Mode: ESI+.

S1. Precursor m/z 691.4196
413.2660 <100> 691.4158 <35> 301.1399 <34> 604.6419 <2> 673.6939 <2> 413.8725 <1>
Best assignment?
Ion formula probably C40H60NaO8+. A better scan would help confirm this. It comes off at 582 s.
Peak assignments: 301.1399: C16H22NaO4+; 691.4158: C40H60NaO8+ (precursor)

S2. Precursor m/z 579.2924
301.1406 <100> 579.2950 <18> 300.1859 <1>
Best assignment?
Ion formula probably C32H44NaO8+. It comes off at 664 s.
Peak assignments: 301.1406: C16H22NaO4+; 579.2950: C32H44NaO8+ (precursor)

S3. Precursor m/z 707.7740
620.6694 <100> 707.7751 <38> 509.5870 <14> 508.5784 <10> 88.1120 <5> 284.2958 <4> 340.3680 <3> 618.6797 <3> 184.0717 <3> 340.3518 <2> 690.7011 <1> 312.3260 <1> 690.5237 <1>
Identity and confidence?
Ranked ion formulas (unconfirmed): C47H99N2O+, score 0.42. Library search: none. It comes off at 597 s.

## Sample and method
Sample origin: Mus musculus
Treatment: high-fat diet
Time: 24 weeks of age
Strain: C57BL/6
Material: dorsal root ganglia
Title: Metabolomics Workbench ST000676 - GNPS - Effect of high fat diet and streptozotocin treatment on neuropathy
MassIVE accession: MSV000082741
